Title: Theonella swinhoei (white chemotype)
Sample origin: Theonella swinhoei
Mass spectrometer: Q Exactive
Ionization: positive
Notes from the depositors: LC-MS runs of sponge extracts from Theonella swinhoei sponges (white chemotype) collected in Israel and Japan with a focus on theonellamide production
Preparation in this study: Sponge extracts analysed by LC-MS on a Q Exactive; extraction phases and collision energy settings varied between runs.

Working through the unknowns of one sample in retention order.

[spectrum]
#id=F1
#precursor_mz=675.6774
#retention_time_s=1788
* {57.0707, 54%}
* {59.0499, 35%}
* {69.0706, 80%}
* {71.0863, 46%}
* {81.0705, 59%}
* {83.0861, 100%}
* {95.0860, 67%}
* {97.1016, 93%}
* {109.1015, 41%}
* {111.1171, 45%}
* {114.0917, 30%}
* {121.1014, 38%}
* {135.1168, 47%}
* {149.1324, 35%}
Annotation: Low-mass fragments fit 135.1168 C10H15+, 121.1014 C9H13+, 114.0917 C6H12NO+, 111.1171 C8H15+, 109.1015 C8H13+, 97.1016 C7H13+, 95.0860 C7H11+, 83.0861 C6H11+, 81.0705 C6H9+, 71.0863 C5H11+, 69.0706 C5H9+, 59.0499 C3H7O+, 57.0707 C4H9+.

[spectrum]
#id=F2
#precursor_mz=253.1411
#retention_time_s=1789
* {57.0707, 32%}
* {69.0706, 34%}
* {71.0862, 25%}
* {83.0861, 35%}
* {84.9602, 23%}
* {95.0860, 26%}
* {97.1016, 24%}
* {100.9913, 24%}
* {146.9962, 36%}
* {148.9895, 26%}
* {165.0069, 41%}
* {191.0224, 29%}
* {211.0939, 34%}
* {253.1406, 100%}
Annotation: Low-mass fragments fit 97.1016 C7H13+, 95.0860 C7H11+, 83.0861 C6H11+, 71.0862 C5H11+, 69.0706 C5H9+, 57.0707 C4H9+.

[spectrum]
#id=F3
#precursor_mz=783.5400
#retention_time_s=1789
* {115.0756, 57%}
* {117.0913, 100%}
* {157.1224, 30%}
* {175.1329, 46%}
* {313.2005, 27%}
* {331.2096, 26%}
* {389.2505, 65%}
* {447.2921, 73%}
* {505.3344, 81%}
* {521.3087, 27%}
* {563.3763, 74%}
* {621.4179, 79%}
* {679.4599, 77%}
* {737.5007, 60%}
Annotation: Low-mass fragments fit 117.0913 C6H13O2+, 115.0756 C6H11O2+.

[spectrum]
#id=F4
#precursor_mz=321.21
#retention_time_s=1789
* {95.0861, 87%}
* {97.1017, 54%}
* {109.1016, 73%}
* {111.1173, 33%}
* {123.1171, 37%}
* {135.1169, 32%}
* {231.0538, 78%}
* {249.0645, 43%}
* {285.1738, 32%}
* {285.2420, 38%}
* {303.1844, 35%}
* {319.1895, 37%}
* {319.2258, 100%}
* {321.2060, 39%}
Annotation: Low-mass fragments fit 135.1169 C10H15+, 123.1171 C9H15+, 111.1173 C8H15+, 109.1016 C8H13+, 97.1017 C7H13+, 95.0861 C7H11+.

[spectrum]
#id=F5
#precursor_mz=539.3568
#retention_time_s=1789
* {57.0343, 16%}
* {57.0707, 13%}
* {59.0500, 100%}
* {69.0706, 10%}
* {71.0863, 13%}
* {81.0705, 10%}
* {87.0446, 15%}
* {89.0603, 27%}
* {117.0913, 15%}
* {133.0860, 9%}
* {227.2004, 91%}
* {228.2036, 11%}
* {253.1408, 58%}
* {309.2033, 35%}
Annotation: Low-mass fragments fit 117.0913 C6H13O2+, 89.0603 C4H9O2+, 87.0446 C4H7O2+, 81.0705 C6H9+, 71.0863 C5H11+, 69.0706 C5H9+, 59.0500 C3H7O+, 57.0707 C4H9+, 57.0343 C3H5O+. Possible markers: 89.0603 (polyethylene glycol unit).

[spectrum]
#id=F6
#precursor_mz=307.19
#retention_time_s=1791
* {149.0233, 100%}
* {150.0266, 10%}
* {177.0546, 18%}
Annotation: Unknown.

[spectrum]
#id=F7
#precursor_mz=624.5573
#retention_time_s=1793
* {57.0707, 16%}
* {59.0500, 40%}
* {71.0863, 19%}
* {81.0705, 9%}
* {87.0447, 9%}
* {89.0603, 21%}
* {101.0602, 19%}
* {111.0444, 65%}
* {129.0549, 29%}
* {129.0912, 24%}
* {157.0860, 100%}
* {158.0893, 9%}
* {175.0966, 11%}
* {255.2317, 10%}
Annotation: Low-mass fragments fit 129.0912 C7H13O2+, 129.0549 C6H9O3+, 111.0444 C6H7O2+, 101.0602 C5H9O2+, 89.0603 C4H9O2+, 87.0447 C4H7O2+, 81.0705 C6H9+, 71.0863 C5H11+, 59.0500 C3H7O+, 57.0707 C4H9+. Possible markers: 89.0603 (polyethylene glycol unit).

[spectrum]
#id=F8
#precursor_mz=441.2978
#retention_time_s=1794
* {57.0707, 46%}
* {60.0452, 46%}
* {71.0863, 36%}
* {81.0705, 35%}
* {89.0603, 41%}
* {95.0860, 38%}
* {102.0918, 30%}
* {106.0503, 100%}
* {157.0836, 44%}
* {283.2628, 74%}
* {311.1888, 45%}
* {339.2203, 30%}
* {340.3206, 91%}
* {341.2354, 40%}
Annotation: Low-mass fragments fit 106.0503 C3H8NO3+, 102.0918 C5H12NO+, 95.0860 C7H11+, 89.0603 C4H9O2+, 81.0705 C6H9+, 71.0863 C5H11+, 60.0452 C2H6NO+, 57.0707 C4H9+. Possible markers: 89.0603 (polyethylene glycol unit).

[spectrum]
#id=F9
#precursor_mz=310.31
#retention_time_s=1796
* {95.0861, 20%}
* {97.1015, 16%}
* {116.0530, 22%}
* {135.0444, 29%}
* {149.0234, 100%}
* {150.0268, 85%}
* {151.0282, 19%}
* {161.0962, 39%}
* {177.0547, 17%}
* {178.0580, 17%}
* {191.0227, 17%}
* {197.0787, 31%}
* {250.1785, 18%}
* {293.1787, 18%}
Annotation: Low-mass fragments fit 97.1015 C7H13+, 95.0861 C7H11+.

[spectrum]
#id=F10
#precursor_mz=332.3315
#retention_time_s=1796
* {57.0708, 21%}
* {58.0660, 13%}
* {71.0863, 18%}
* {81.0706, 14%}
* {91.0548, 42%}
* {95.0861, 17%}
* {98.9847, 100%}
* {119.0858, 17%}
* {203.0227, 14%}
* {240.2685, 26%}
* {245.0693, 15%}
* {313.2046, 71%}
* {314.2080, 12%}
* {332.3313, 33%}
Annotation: Low-mass fragments fit 119.0858 C9H11+, 95.0861 C7H11+, 91.0548 C7H7+, 81.0706 C6H9+, 71.0863 C5H11+, 58.0660 C3H8N+. Possible markers: 91.0548 (benzyl or tropylium).

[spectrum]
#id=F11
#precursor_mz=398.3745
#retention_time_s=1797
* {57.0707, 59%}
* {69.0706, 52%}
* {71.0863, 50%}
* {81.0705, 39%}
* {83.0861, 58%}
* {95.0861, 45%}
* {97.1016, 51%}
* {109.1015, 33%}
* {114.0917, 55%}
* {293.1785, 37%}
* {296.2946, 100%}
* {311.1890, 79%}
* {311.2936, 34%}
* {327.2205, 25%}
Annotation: Low-mass fragments fit 114.0917 C6H12NO+, 109.1015 C8H13+, 97.1016 C7H13+, 95.0861 C7H11+, 83.0861 C6H11+, 81.0705 C6H9+, 71.0863 C5H11+, 69.0706 C5H9+, 57.0707 C4H9+.

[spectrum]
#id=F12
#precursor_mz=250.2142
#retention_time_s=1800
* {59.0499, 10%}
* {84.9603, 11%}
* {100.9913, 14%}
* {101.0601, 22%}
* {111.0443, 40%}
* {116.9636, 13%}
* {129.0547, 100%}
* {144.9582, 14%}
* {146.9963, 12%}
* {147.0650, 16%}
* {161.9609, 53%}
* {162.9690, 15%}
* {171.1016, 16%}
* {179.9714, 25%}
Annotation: Low-mass fragments fit 59.0499 C3H7O+.

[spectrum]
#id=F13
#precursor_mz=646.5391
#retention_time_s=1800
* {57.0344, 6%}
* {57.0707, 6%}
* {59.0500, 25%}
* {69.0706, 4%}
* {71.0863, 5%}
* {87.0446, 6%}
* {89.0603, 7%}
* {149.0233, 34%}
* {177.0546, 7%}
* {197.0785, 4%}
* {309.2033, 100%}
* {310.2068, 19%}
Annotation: Low-mass fragments fit 89.0603 C4H9O2+, 87.0446 C4H7O2+, 59.0500 C3H7O+.

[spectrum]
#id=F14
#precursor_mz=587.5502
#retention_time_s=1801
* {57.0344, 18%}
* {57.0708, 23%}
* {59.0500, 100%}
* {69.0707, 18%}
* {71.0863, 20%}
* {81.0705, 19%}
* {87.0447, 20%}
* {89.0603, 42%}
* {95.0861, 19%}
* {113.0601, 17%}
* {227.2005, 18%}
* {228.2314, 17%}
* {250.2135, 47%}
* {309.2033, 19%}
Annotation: Low-mass fragments fit 113.0601 C6H9O2+, 95.0861 C7H11+, 89.0603 C4H9O2+, 87.0447 C4H7O2+, 81.0705 C6H9+, 71.0863 C5H11+, 69.0707 C5H9+, 59.0500 C3H7O+. Possible markers: 89.0603 (polyethylene glycol unit).

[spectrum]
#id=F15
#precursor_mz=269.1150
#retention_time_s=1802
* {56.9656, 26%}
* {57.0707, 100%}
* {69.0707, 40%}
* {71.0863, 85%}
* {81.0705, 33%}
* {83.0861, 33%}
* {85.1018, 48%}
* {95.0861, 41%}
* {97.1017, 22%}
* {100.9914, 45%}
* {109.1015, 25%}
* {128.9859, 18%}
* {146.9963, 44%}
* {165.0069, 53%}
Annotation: Low-mass fragments fit 109.1015 C8H13+, 97.1017 C7H13+, 95.0861 C7H11+, 85.1018 C6H13+, 83.0861 C6H11+, 81.0705 C6H9+, 71.0863 C5H11+, 69.0707 C5H9+, 57.0707 C4H9+.

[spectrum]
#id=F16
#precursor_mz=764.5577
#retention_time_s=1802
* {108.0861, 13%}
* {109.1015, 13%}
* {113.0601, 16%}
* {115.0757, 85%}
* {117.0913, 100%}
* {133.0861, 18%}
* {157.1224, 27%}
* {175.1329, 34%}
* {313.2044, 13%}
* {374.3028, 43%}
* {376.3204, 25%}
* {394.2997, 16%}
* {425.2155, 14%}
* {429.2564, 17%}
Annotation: Low-mass fragments fit 133.0861 C6H13O3+, 117.0913 C6H13O2+, 115.0757 C6H11O2+, 113.0601 C6H9O2+, 109.1015 C8H13+. Possible markers: 133.0861 (polyethylene glycol unit).

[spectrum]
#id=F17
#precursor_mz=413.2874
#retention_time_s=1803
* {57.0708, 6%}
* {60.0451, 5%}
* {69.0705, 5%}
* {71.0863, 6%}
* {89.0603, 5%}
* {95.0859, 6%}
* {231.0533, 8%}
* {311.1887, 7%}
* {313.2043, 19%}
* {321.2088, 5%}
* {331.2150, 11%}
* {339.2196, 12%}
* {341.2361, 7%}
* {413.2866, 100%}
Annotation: Low-mass fragments fit 95.0859 C7H11+, 89.0603 C4H9O2+, 71.0863 C5H11+, 69.0705 C5H9+, 60.0451 C2H6NO+. Possible markers: 89.0603 (polyethylene glycol unit).

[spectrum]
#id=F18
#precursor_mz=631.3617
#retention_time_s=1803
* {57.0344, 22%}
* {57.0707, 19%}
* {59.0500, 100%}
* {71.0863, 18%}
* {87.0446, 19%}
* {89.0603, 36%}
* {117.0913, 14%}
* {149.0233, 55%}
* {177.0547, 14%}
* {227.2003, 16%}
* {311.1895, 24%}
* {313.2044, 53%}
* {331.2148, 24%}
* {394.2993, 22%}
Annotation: Low-mass fragments fit 117.0913 C6H13O2+, 89.0603 C4H9O2+, 87.0446 C4H7O2+, 71.0863 C5H11+, 59.0500 C3H7O+. Possible markers: 89.0603 (polyethylene glycol unit).

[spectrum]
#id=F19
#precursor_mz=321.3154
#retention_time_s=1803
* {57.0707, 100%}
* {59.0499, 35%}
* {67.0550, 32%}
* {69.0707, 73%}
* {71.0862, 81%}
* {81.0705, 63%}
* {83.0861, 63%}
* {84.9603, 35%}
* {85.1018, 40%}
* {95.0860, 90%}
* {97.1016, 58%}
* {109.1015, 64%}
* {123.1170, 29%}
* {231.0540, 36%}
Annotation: Low-mass fragments fit 123.1170 C9H15+, 109.1015 C8H13+, 97.1016 C7H13+, 95.0860 C7H11+, 85.1018 C6H13+, 83.0861 C6H11+, 81.0705 C6H9+, 71.0862 C5H11+, 69.0707 C5H9+, 67.0550 C5H7+, 59.0499 C3H7O+, 57.0707 C4H9+.

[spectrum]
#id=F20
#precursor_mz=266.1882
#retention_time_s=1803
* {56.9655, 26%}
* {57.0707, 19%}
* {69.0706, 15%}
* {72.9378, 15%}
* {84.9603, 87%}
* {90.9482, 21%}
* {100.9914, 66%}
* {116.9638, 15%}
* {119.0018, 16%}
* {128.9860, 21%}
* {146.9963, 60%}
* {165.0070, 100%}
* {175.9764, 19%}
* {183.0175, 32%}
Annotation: Low-mass fragments fit 69.0706 C5H9+, 57.0707 C4H9+.

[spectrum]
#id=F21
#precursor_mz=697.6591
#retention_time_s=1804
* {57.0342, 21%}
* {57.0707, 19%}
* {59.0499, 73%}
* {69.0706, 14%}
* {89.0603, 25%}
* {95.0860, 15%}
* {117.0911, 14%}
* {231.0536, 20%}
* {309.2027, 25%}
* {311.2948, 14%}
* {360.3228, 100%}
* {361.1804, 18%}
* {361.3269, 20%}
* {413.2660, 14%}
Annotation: Low-mass fragments fit 117.0911 C6H13O2+, 95.0860 C7H11+, 89.0603 C4H9O2+, 69.0706 C5H9+, 59.0499 C3H7O+, 57.0707 C4H9+, 57.0342 C3H5O+. Possible markers: 89.0603 (polyethylene glycol unit).

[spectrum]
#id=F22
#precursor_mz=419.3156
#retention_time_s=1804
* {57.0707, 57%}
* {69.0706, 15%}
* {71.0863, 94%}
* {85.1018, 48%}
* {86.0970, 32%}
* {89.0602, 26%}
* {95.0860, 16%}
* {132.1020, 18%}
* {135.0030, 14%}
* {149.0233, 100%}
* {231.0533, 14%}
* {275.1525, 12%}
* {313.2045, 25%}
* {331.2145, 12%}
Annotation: Low-mass fragments fit 95.0860 C7H11+, 89.0602 C4H9O2+, 86.0970 C5H12N+, 85.1018 C6H13+, 71.0863 C5H11+, 69.0706 C5H9+, 57.0707 C4H9+. Possible markers: 89.0602 (polyethylene glycol unit), 86.0970 (leucine or isoleucine immonium).

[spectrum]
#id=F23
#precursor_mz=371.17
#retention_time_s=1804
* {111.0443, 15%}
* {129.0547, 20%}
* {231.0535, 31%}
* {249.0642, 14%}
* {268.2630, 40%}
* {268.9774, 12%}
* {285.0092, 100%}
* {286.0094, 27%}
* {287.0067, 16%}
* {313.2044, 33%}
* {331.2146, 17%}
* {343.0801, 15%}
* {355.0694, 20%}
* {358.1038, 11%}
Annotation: Likely siloxane background ion. (p = 0.95)

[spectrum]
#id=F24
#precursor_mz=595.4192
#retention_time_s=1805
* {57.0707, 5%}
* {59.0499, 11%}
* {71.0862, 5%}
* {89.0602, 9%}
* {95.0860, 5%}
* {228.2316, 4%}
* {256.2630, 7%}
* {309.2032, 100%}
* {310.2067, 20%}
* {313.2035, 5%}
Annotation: Low-mass fragments fit 89.0602 C4H9O2+, 71.0862 C5H11+, 59.0499 C3H7O+.

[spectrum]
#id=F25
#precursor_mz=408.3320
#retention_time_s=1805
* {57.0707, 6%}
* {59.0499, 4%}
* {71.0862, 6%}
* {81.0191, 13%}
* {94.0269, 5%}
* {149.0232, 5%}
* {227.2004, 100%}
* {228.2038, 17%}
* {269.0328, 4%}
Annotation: Low-mass fragments fit 71.0862 C5H11+, 57.0707 C4H9+.

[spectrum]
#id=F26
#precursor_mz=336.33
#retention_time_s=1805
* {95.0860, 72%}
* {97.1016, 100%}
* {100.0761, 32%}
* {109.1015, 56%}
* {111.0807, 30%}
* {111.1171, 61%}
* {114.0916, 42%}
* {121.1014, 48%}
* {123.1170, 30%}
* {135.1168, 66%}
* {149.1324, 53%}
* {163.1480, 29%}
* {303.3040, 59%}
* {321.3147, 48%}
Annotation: Low-mass fragments fit 135.1168 C10H15+, 123.1170 C9H15+, 121.1014 C9H13+, 114.0916 C6H12NO+, 111.1171 C8H15+, 111.0807 C7H11O+, 109.1015 C8H13+, 100.0761 C5H10NO+, 97.1016 C7H13+, 95.0860 C7H11+.

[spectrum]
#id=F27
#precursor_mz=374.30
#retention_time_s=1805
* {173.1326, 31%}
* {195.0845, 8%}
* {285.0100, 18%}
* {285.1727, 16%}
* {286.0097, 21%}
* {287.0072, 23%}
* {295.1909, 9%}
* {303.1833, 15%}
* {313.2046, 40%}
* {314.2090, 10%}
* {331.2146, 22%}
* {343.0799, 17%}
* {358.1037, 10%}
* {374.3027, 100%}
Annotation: Low-mass fragments fit 173.1326 C13H17+.

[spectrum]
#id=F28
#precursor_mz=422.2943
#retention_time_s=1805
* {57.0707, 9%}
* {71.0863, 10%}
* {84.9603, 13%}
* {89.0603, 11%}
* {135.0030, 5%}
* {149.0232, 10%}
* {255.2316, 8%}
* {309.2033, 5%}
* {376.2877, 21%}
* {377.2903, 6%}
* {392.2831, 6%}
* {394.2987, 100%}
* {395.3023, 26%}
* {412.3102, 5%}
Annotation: Low-mass fragments fit 89.0603 C4H9O2+, 71.0863 C5H11+, 57.0707 C4H9+.

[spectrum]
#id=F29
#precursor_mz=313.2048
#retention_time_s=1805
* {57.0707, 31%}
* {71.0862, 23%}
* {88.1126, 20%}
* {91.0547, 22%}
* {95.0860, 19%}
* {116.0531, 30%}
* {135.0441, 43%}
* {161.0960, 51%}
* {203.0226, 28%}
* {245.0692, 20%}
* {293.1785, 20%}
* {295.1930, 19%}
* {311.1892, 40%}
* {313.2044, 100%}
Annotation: Low-mass fragments fit 95.0860 C7H11+, 91.0547 C7H7+, 88.1126 C5H14N+, 71.0862 C5H11+, 57.0707 C4H9+. Possible markers: 91.0547 (benzyl or tropylium).
